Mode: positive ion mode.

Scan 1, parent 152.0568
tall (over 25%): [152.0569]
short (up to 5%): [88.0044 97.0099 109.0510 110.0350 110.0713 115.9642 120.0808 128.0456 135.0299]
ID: Ion formula C5H6N5O+; adduct and structure open. Retention 0.6 min.

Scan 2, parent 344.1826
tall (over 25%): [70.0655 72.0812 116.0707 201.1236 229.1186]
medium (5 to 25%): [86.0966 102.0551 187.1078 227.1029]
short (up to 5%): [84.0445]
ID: C15H26N3O6+; most likely C15H25N3O6 as [M+H]+. No structure assigned. Retention 1.5 min.
Peak assignments: 70.0655 C4H8N+; 72.0812 C4H10N+; 84.0445 C4H6NO+; 86.0966 C5H12N+; 102.0551 C4H8NO2+; 116.0707 C5H10NO2+; 187.1078 C8H15N2O3+; 201.1236 C9H17N2O3+; 227.1029 C10H15N2O4+; 229.1186 C10H17N2O4+

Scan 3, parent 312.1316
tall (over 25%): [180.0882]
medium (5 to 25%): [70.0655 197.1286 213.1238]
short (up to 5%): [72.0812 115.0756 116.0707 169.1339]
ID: [M+H]+ of C12H17N5O5; probably N2,N2-Dimethylguanosine, CN(C)c1nc2c(ncn2C2OC(CO)C(O)C2O)c(=O)[nH]1 or a near isomer. Class: Purine nucleosides. Retention 2.2 min.
Peak assignments: 70.0655 C4H8N+; 169.1339 C9H17N2O+; 180.0882 C7H10N5O+; 197.1286 C10H17N2O2+; 213.1238 C10H17N2O3+
Ranked candidates for C12H17N5O5 [M+H]+: N2,N2-Dimethylguanosine, CN(C)c1nc2c(ncn2C2OC(CO)C(O)C2O)c(=O)[nH]1 (0.38); not listed (0.62)

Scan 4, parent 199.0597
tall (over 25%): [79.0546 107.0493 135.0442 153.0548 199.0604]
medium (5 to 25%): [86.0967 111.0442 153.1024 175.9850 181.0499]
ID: Neutral losses: H2O to 181.0499, CH2O2 to 153.0548, CH2O2 + H2O to 135.0442. Small ions: 153.0548 C8H9O3+, 111.0442 C6H7O2+, 107.0493 C7H7O+, 79.0546 C6H7+. No formula scored well. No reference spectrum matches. Retention 2.7 min.

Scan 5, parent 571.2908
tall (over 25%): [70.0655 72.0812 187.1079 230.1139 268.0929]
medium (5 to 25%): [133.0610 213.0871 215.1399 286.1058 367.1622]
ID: Small ions: 72.0812 C4H10N+, 70.0655 C4H8N+. No formula scored well. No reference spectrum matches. Retention 3.8 min.

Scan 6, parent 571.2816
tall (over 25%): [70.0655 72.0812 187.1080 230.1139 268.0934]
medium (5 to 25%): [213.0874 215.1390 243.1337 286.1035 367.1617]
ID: Small ions: 72.0812 C4H10N+, 70.0655 C4H8N+. Formula candidates: C22H43N4O13+, score 0.20. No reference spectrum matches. Retention 3.8 min.

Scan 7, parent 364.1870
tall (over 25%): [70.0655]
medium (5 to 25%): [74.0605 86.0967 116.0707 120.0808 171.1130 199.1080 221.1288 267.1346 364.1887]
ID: [M+H]+ of C18H25N3O5; a weak lead is Pro-Thr-Phe, CC(O)C(NC(=O)C1CCCN1)C(=O)NC(Cc1ccccc1)C(=O)O or something close to it. Retention 3.9 min.
Peak assignments: 70.0655 C4H8N+; 74.0605 C3H8NO+; 86.0967 C5H12N+; 116.0707 C5H10NO2+; 120.0808 C8H10N+; 171.1130 C8H15N2O2+; 199.1080 C9H15N2O3+; 221.1288 C12H17N2O2+; 267.1346 C13H19N2O4+; 364.1887 C18H26N3O5+ precursor
Ranked candidates for C18H25N3O5 [M+H]+: Pro-Thr-Phe, CC(O)C(NC(=O)C1CCCN1)C(=O)NC(Cc1ccccc1)C(=O)O (0.70); not listed (0.30)

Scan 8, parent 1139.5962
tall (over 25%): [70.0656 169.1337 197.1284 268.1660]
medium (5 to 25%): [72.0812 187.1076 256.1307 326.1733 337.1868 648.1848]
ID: Small ions: 169.1337 C9H17N2O+, 72.0812 C4H10N+, 70.0656 C4H8N+. No formula scored well. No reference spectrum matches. Retention 4.8 min.

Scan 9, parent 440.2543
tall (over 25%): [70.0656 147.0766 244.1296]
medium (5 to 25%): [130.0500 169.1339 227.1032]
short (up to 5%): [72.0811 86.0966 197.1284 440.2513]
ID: Formula candidates: C25H34N3O4+, score 0.54. If right, neutral C25H33N3O4, [M+H]+. If C25H34N3O4+: fragment formulas: 244.1296 C10H18N3O4+, 227.1032 C10H15N2O4+, 169.1339 C9H17N2O+, 147.0766 C5H11N2O3+, 130.0500 C5H8NO3+, 70.0656 C4H8N+. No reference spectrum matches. Retention 4.8 min.

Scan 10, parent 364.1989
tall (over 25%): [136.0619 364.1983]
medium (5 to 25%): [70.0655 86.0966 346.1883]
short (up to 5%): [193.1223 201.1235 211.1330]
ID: Ion formula probably C17H26N5O4+. Retention 5.6 min.
Peak assignments: 70.0655 C4H8N+; 86.0966 C5H12N+; 136.0619 C5H6N5+; 346.1883 C17H24N5O3+; 364.1983 C17H26N5O4+ precursor

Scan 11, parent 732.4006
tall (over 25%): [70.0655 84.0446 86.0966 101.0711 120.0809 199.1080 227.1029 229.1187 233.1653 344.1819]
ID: Small ions: 120.0809 C8H10N+, 101.0711 C4H9N2O+, 86.0966 C5H12N+, 84.0446 C4H6NO+, 70.0655 C4H8N+. Formula candidates: C37H58N5O8S+, score 0.10. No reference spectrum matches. Retention 5.6 min.

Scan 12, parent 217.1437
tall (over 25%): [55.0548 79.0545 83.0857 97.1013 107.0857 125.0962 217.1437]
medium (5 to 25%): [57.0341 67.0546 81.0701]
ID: Tentatively the lipid MG 8:0;O (C11H22O5, [M+H-H2O]+). Retention 5.8 min.
Peak assignments: 55.0548 C4H7+; 57.0341 C3H5O+; 67.0546 C5H7+; 79.0545 C6H7+; 81.0701 C6H9+; 83.0857 C6H11+; 97.1013 C7H13+; 107.0857 C8H11+; 125.0962 C8H13O+; 217.1437 C11H21O4+ precursor

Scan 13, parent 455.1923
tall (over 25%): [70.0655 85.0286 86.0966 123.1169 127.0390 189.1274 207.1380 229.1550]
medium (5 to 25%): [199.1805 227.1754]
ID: Small ions: 127.0390 C6H7O3+, 123.1169 C9H15+, 86.0966 C5H12N+, 85.0286 C4H5O2+, 70.0655 C4H8N+. No formula scored well. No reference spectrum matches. Retention 5.9 min.

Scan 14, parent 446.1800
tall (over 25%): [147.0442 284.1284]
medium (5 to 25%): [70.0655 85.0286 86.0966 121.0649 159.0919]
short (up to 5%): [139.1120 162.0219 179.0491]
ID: [M+H]+ of C23H27NO8; a weak lead is O=C(C=Cc1ccc(OC2OC(CO)C(O)C(O)C2O)cc1)NCCc1ccc(O)cc1 or something close to it. Retention 5.9 min.
Peak assignments: 70.0655 C4H8N+; 85.0286 C4H5O2+; 86.0966 C5H12N+; 121.0649 C8H9O+; 139.1120 C9H15O+; 147.0442 C9H7O2+; 179.0491 C13H7O+; 284.1284 C17H18NO3+
Ranked candidates for C23H27NO8 [M+H]+: O=C(C=Cc1ccc(O)cc1)NCCc1ccc(OC2OC(CO)C(O)C(O)C2O)cc1 (0.30); O=C(C=Cc1ccc(OC2OC(CO)C(O)C(O)C2O)cc1)NCCc1ccc(O)cc1 (0.30); not listed (0.40)

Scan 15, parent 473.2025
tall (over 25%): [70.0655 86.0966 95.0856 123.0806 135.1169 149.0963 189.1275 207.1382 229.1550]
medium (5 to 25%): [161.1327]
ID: Neutral losses: C12H20O10 to 149.0963. Small ions: 161.1327 C12H17+, 149.0963 C10H13O+, 135.1169 C10H15+, 123.0806 C8H11O+, 95.0856 C7H11+, 86.0966 C5H12N+, 70.0655 C4H8N+. No formula scored well. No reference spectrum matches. Retention 6.1 min.

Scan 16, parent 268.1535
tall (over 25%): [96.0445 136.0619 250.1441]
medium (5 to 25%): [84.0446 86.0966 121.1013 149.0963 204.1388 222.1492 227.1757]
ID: Neutral losses: H2O to 250.1441. Small ions: 149.0963 C10H13O+, 136.0619 C5H6N5+, 121.1013 C9H13+, 96.0445 C5H6NO+, 86.0966 C5H12N+, 84.0446 C4H6NO+. No formula scored well. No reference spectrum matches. Retention 6.9 min.

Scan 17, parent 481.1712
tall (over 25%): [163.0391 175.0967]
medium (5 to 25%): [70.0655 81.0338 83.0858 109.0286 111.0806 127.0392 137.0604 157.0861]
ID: Small ions: 157.0861 C8H13O3+, 137.0604 C8H9O2+, 127.0392 C6H7O3+, 111.0806 C7H11O+, 109.0286 C6H5O2+, 83.0858 C6H11+, 81.0338 C5H5O+, 70.0655 C4H8N+. No formula scored well. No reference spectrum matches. Retention 7.2 min.

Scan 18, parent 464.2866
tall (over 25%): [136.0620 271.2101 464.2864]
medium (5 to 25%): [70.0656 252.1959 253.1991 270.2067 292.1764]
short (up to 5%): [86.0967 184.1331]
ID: Small ions: 136.0620 C5H6N5+, 70.0656 C4H8N+. No formula scored well. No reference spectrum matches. Retention 7.2 min.

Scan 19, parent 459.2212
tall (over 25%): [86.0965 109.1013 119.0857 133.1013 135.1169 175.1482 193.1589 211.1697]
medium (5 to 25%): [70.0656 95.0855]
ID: Small ions: 135.1169 C10H15+, 133.1013 C10H13+, 119.0857 C9H11+, 109.1013 C8H13+, 95.0855 C7H11+, 86.0965 C5H12N+, 70.0656 C4H8N+. No formula scored well. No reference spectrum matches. Retention 7.5 min.

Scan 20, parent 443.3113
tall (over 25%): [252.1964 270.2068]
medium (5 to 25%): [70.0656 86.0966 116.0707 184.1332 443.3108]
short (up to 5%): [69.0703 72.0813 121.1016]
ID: Formula candidates: C23H43N2O6+, score 0.63. If right, neutral C23H42N2O6, [M+H]+. If C23H43N2O6+: main product ions: 270.2068 C15H28NO3+, 252.1964 C15H26NO2+, 184.1332 C10H18NO2+, 116.0707 C5H10NO2+, 86.0966 C5H12N+, 70.0656 C4H8N+. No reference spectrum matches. Retention 7.8 min.

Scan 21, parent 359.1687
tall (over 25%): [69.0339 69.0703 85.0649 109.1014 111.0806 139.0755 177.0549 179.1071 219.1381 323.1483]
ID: Neutral losses: 2 H2O to 323.1483. Small ions: 111.0806 C7H11O+, 109.1014 C8H13+, 85.0649 C5H9O+, 69.0703 C5H9+, 69.0339 C4H5O+. No formula scored well. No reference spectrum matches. Retention 8.0 min.

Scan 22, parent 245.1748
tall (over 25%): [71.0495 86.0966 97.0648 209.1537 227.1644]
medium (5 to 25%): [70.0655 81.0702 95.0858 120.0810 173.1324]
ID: Neutral losses: H2O to 227.1644, 2 H2O to 209.1537. Small ions: 120.0810 C8H10N+, 97.0648 C6H9O+, 95.0858 C7H11+, 86.0966 C5H12N+, 81.0702 C6H9+, 71.0495 C4H7O+, 70.0655 C4H8N+. No formula scored well. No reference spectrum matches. Retention 8.1 min.

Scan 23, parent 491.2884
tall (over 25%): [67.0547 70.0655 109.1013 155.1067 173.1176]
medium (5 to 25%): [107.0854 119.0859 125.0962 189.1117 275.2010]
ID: Small ions: 173.1176 C9H17O3+, 155.1067 C9H15O2+, 125.0962 C8H13O+, 119.0859 C9H11+, 109.1013 C8H13+, 107.0854 C8H11+, 70.0655 C4H8N+, 67.0547 C5H7+. Formula candidates: C23H44N2O7P+, score 0.18. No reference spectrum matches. Retention 8.2 min.

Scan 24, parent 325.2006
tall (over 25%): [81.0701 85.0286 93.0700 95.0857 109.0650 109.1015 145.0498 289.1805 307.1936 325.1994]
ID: Neutral losses: 2 H2O to 289.1805. Small ions: 145.0498 C6H9O4+, 109.1015 C8H13+, 109.0650 C7H9O+, 95.0857 C7H11+, 93.0700 C7H9+, 85.0286 C4H5O2+, 81.0701 C6H9+. No formula scored well. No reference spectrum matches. Retention 8.6 min.

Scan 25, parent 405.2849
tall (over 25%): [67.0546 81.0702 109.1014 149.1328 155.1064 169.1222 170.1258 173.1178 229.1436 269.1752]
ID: Ion formula probably C21H41O7+. This ion alone may not settle the call. Retention 8.6 min.
Peak assignments: 67.0546 C5H7+; 81.0702 C6H9+; 109.1014 C8H13+; 149.1328 C11H17+; 155.1064 C9H15O2+; 169.1222 C10H17O2+; 173.1178 C9H17O3+; 229.1436 C12H21O4+

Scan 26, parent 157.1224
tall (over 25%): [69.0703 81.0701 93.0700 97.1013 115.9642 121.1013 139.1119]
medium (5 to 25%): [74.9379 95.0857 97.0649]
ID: C9H17O2+; most likely C9H16O2 as [M+H]+. No structure assigned. Retention 9.0 min.
Peak assignments: 69.0703 C5H9+; 81.0701 C6H9+; 93.0700 C7H9+; 95.0857 C7H11+; 97.0649 C6H9O+; 97.1013 C7H13+; 121.1013 C9H13+; 139.1119 C9H15O+
Ranked candidates for C9H16O2 [M+H]+: Delta-nonalactone, CCCCC1CCCC(=O)O1 (0.10); Allyl hexanoate, C=CCOC(=O)CCCCC (0.08); Hept-trans-2-en-1-yl acetate, CCCCC=CCOC(C)=O (0.06); 8-ethyloxocan-2-one, CCC1CCCCCC(=O)O1 (0.06); -Nonanolactone, CCCCCC1CCC(=O)O1 (0.05); not listed (0.65)

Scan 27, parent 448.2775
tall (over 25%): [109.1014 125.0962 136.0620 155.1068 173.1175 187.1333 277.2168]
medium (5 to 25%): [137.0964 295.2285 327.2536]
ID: Small ions: 173.1175 C9H17O3+, 155.1068 C9H15O2+, 137.0964 C9H13O+, 136.0620 C5H6N5+, 125.0962 C8H13O+, 109.1014 C8H13+. Formula candidates: C19H38N5O7+, score 0.16. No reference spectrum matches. Retention 9.0 min.

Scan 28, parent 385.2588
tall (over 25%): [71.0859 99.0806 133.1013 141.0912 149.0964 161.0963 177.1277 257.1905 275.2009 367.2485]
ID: Tentatively the lipid MG 18:3;O2 (C21H36O6, [M+H]+). Retention 9.4 min.
Peak assignments: 71.0859 C5H11+; 99.0806 C6H11O+; 133.1013 C10H13+; 141.0912 C8H13O2+; 149.0964 C10H13O+; 161.0963 C11H13O+; 177.1277 C12H17O+; 257.1905 C18H25O+; 275.2009 C18H27O2+; 367.2485 C21H35O5+

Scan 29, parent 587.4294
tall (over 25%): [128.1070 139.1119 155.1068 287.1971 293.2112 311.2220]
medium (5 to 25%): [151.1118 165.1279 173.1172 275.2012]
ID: Small ions: 173.1172 C9H17O3+, 165.1279 C11H17O+, 155.1068 C9H15O2+, 151.1118 C10H15O+, 139.1119 C9H15O+, 128.1070 C7H14NO+. No formula scored well. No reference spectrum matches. Retention 9.5 min.

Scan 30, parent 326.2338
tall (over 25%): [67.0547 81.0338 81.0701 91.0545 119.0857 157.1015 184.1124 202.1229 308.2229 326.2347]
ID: Ion formula probably C18H32NO4+. Retention 9.6 min.
Peak assignments: 67.0547 C5H7+; 81.0338 C5H5O+; 81.0701 C6H9+; 91.0545 C7H7+; 119.0857 C9H11+; 157.1015 C12H13+; 308.2229 C18H30NO3+; 326.2347 C18H32NO4+ precursor

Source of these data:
Source: Bacteroides thetaiotaomicron
Acquired on: Q Exactive
Strain: VPI-5482
Extract: C18 SPE, methanol-water (1:1)
Method: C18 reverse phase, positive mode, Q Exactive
Time: 0 h
Treatment: Tomato extract
Medium: PSB
Title: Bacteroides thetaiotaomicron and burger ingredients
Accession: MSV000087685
